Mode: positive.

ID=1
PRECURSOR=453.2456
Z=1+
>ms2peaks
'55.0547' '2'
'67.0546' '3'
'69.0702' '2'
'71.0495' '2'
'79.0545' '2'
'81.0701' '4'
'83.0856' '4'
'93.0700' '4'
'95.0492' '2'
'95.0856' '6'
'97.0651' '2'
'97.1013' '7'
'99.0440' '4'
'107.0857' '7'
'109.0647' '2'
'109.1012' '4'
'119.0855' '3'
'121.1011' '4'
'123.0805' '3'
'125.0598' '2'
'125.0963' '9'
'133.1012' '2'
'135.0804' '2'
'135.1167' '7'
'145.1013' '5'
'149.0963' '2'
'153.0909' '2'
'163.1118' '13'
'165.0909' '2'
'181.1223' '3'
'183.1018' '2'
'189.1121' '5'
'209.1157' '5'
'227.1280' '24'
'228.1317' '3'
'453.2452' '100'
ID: Possibly a dimer of the ion at 227.1280. By mass alone: 149.0963 C10H13O+, 145.1013 C11H13+, 135.1167 C10H15+, 133.1012 C10H13+, 125.0963 C8H13O+, 125.0598 C7H9O2+, 121.1011 C9H13+, 119.0855 C9H11+, 109.1012 C8H13+, 107.0857 C8H11+, 97.1013 C7H13+, 97.0651 C6H9O+, 95.0856 C7H11+, 95.0492 C6H7O+, 93.0700 C7H9+, 83.0856 C6H11+, 81.0701 C6H9+, 79.0545 C6H7+, 71.0495 C4H7O+, 69.0702 C5H9+, 67.0546 C5H7+, 55.0547 C4H7+. Retention 203 s.

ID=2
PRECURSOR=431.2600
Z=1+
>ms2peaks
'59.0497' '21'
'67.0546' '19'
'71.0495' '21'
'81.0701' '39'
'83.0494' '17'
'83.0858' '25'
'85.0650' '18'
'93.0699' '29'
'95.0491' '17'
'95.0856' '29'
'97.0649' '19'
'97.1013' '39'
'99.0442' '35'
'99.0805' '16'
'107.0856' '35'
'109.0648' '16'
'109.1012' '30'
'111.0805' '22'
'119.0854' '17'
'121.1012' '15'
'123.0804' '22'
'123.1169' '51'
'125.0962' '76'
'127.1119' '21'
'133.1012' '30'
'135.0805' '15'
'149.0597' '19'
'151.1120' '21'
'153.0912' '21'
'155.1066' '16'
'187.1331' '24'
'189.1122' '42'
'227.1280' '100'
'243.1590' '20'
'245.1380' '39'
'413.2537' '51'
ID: By mass alone: 151.1120 C10H15O+, 133.1012 C10H13+, 127.1119 C8H15O+, 125.0962 C8H13O+, 123.1169 C9H15+, 121.1012 C9H13+, 119.0854 C9H11+, 109.1012 C8H13+, 107.0856 C8H11+, 99.0805 C6H11O+, 99.0442 C5H7O2+, 97.1013 C7H13+, 97.0649 C6H9O+, 95.0856 C7H11+, 93.0699 C7H9+, 85.0650 C5H9O+, 83.0858 C6H11+, 83.0494 C5H7O+, 81.0701 C6H9+, 71.0495 C4H7O+, 67.0546 C5H7+, 59.0497 C3H7O+. Retention 203 s.

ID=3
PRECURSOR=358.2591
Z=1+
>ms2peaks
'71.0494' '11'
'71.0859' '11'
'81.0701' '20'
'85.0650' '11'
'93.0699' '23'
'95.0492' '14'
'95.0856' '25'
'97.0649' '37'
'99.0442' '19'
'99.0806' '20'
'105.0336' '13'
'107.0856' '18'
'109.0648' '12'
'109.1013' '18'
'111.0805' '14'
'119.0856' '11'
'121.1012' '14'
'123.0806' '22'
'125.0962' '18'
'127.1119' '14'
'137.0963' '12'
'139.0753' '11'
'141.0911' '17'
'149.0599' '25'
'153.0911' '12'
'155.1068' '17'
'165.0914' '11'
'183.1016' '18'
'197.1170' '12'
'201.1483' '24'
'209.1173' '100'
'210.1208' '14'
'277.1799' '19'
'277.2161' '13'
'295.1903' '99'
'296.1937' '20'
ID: Ion formula probably C19H36NO5+. Estimated probability 0.56. Retention 204 s.
Peak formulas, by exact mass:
- 71.0494 = C4H7O+
- 71.0859 = C5H11+
- 81.0701 = C6H9+
- 85.0650 = C5H9O+
- 93.0699 = C7H9+
- 95.0492 = C6H7O+
- 95.0856 = C7H11+
- 97.0649 = C6H9O+
- 99.0442 = C5H7O2+
- 99.0806 = C6H11O+
- 105.0336 = C7H5O+
- 107.0856 = C8H11+
- 109.0648 = C7H9O+
- 109.1013 = C8H13+
- 111.0805 = C7H11O+
- 119.0856 = C9H11+
- 121.1012 = C9H13+
- 123.0806 = C8H11O+
- 125.0962 = C8H13O+
- 127.1119 = C8H15O+
- 137.0963 = C9H13O+
- 139.0753 = C8H11O2+
- 141.0911 = C8H13O2+
- 149.0599 = C9H9O2+
- 153.0911 = C9H13O2+
- 155.1068 = C9H15O2+
- 165.0914 = C10H13O2+
- 183.1016 = C10H15O3+
- 197.1170 = C11H17O3+
- 201.1483 = C11H21O3+
- 277.1799 = C17H25O3+ (loss of C2H11NO2)
- 277.2161 = C18H29O2+ (loss of CH7NO3)
- 295.1903 = C17H27O4+ (loss of C2H9NO)

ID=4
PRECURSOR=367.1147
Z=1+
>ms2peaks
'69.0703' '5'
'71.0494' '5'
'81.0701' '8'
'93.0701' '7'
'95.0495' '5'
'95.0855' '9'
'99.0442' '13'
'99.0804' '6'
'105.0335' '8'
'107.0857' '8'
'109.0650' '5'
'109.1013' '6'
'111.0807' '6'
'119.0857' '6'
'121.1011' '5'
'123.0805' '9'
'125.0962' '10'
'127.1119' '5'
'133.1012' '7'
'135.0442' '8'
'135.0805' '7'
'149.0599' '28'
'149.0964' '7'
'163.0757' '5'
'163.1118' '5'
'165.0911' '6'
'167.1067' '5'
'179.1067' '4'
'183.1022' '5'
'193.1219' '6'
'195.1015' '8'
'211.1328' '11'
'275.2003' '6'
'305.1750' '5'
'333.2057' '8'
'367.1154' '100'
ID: Ion formula probably C19H20NaO6+. This scan alone may not settle the call. Estimated probability 0.69. Retention 204 s.
Peak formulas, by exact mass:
- 69.0703 = C5H9+
- 71.0494 = C4H7O+
- 81.0701 = C6H9+
- 93.0701 = C7H9+
- 95.0495 = C6H7O+
- 95.0855 = C7H11+
- 99.0442 = C5H7O2+
- 99.0804 = C6H11O+
- 105.0335 = C7H5O+
- 107.0857 = C8H11+
- 109.0650 = C7H9O+
- 109.1013 = C8H13+
- 111.0807 = C7H11O+
- 119.0857 = C9H11+
- 121.1011 = C9H13+
- 123.0805 = C8H11O+
- 125.0962 = C8H13O+
- 127.1119 = C8H15O+
- 133.1012 = C10H13+
- 135.0442 = C8H7O2+
- 135.0805 = C9H11O+
- 149.0599 = C9H9O2+
- 149.0964 = C10H13O+
- 163.0757 = C10H11O2+
- 163.1118 = C11H15O+
- 165.0911 = C10H13O2+
- 167.1067 = C10H15O2+
- 179.1067 = C11H15O2+
- 183.1022 = C10H15O3+
- 193.1219 = C12H17O2+
- 195.1015 = C11H15O3+
- 367.1154 = C19H20NaO6+ (precursor)

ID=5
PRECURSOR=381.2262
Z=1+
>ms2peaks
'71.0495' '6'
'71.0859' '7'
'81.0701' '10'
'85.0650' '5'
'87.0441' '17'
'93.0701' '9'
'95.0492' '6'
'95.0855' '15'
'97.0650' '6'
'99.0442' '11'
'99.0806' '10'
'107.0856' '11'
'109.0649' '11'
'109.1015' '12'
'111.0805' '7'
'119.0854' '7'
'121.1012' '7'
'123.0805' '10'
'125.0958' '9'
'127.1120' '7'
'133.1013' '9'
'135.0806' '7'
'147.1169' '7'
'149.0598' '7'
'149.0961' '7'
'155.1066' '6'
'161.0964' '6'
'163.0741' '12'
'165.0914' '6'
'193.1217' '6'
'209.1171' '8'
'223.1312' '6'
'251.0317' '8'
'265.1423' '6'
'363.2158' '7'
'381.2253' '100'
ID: Ion formula probably C21H33O6+. This scan alone may not settle the call. Estimated probability 0.85. Retention 204 s.
Peak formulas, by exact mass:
- 71.0495 = C4H7O+
- 71.0859 = C5H11+
- 81.0701 = C6H9+
- 85.0650 = C5H9O+
- 87.0441 = C4H7O2+
- 93.0701 = C7H9+
- 95.0492 = C6H7O+
- 95.0855 = C7H11+
- 97.0650 = C6H9O+
- 99.0442 = C5H7O2+
- 99.0806 = C6H11O+
- 107.0856 = C8H11+
- 109.0649 = C7H9O+
- 109.1015 = C8H13+
- 111.0805 = C7H11O+
- 119.0854 = C9H11+
- 121.1012 = C9H13+
- 123.0805 = C8H11O+
- 125.0958 = C8H13O+
- 127.1120 = C8H15O+
- 133.1013 = C10H13+
- 135.0806 = C9H11O+
- 147.1169 = C11H15+
- 149.0598 = C9H9O2+
- 149.0961 = C10H13O+
- 155.1066 = C9H15O2+
- 161.0964 = C11H13O+
- 165.0914 = C10H13O2+
- 193.1217 = C12H17O2+
- 209.1171 = C12H17O3+
- 265.1423 = C15H21O4+
- 363.2158 = C21H31O5+ (loss of H2O)
- 381.2253 = C21H33O6+ (precursor)

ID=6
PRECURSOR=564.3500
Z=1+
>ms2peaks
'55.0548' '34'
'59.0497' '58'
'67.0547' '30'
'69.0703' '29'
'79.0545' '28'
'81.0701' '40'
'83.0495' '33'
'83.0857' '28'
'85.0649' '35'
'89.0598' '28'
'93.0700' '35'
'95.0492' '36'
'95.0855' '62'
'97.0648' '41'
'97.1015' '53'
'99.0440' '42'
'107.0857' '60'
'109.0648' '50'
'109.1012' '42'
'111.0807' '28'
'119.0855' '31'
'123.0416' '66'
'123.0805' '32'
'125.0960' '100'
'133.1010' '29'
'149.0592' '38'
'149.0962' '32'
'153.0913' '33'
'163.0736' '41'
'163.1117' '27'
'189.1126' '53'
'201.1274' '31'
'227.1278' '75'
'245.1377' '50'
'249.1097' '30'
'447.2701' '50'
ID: By mass alone: 149.0962 C10H13O+, 133.1010 C10H13+, 123.0805 C8H11O+, 119.0855 C9H11+, 111.0807 C7H11O+, 109.1012 C8H13+, 109.0648 C7H9O+, 107.0857 C8H11+, 97.1015 C7H13+, 95.0855 C7H11+, 95.0492 C6H7O+, 93.0700 C7H9+, 89.0598 C4H9O2+, 85.0649 C5H9O+, 83.0857 C6H11+, 83.0495 C5H7O+, 81.0701 C6H9+, 79.0545 C6H7+, 69.0703 C5H9+, 67.0547 C5H7+, 59.0497 C3H7O+, 55.0548 C4H7+. Possible markers: 89.0598 (polyethylene glycol unit). Retention 204 s.

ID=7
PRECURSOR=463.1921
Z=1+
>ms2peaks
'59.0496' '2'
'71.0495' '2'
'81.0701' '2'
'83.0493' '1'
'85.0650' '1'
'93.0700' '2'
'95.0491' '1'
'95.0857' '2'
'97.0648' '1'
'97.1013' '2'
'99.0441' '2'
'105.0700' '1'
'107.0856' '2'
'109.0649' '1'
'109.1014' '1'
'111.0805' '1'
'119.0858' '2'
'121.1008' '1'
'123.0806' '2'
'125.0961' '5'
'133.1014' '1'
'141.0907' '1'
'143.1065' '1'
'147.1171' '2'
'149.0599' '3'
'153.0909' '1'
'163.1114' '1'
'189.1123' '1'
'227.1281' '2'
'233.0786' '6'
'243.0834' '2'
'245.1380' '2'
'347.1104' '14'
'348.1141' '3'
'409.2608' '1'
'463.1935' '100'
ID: Ion formula probably C22H32NaO9+. This scan alone may not settle the call. Estimated probability 0.86. Retention 204 s.
Peak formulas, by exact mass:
- 59.0496 = C3H7O+
- 71.0495 = C4H7O+
- 81.0701 = C6H9+
- 83.0493 = C5H7O+
- 85.0650 = C5H9O+
- 93.0700 = C7H9+
- 95.0491 = C6H7O+
- 95.0857 = C7H11+
- 97.0648 = C6H9O+
- 97.1013 = C7H13+
- 99.0441 = C5H7O2+
- 105.0700 = C8H9+
- 107.0856 = C8H11+
- 109.0649 = C7H9O+
- 109.1014 = C8H13+
- 111.0805 = C7H11O+
- 119.0858 = C9H11+
- 121.1008 = C9H13+
- 123.0806 = C8H11O+
- 125.0961 = C8H13O+
- 133.1014 = C10H13+
- 141.0907 = C8H13O2+
- 143.1065 = C8H15O2+
- 147.1171 = C11H15+
- 149.0599 = C9H9O2+
- 153.0909 = C9H13O2+
- 163.1114 = C11H15O+
- 189.1123 = C9H17O4+
- 227.1281 = C12H19O4+
- 233.0786 = C11H14NaO4+
- 243.0834 = C9H16NaO6+
- 245.1380 = C12H21O5+
- 347.1104 = C16H20NaO7+
- 463.1935 = C22H32NaO9+ (precursor)

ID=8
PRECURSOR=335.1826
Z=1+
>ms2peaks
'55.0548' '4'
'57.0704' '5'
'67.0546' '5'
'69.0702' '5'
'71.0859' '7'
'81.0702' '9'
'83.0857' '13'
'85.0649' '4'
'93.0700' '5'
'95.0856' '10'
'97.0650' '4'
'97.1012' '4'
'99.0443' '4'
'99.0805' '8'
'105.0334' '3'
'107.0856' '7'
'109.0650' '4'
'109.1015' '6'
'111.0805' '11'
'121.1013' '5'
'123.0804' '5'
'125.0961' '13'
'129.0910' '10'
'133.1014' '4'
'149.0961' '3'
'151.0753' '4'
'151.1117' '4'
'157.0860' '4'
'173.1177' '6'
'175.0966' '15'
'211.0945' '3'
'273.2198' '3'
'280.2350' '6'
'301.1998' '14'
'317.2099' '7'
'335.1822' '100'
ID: Likely formula C17H28O5 ([M+Na]+, ion C17H28NaO5+). Estimated probability 0.82. Retention 204 s.
Peak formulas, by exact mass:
- 55.0548 = C4H7+
- 57.0704 = C4H9+
- 67.0546 = C5H7+
- 69.0702 = C5H9+
- 71.0859 = C5H11+
- 81.0702 = C6H9+
- 83.0857 = C6H11+
- 85.0649 = C5H9O+
- 93.0700 = C7H9+
- 95.0856 = C7H11+
- 97.0650 = C6H9O+
- 97.1012 = C7H13+
- 99.0443 = C5H7O2+
- 99.0805 = C6H11O+
- 105.0334 = C7H5O+
- 107.0856 = C8H11+
- 109.0650 = C7H9O+
- 109.1015 = C8H13+
- 111.0805 = C7H11O+
- 121.1013 = C9H13+
- 123.0804 = C8H11O+
- 125.0961 = C8H13O+
- 129.0910 = C7H13O2+
- 133.1014 = C10H13+
- 149.0961 = C10H13O+
- 151.0753 = C9H11O2+
- 151.1117 = C10H15O+
- 157.0860 = C8H13O3+
- 173.1177 = C9H17O3+
- 175.0966 = C8H15O4+
- 211.0945 = C9H16NaO4+
- 335.1822 = C17H28NaO5+ (precursor)

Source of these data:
Sample origin: Homo sapiens
Acquired on: Q Exactive
Sample: extract: ethanol-water (9:1); time: day 6; method: C18 reverse phase, positive ESI, Q Exactive; material: oral cavity swab
Keywords: SEED, untargeted metabolomics, fecal
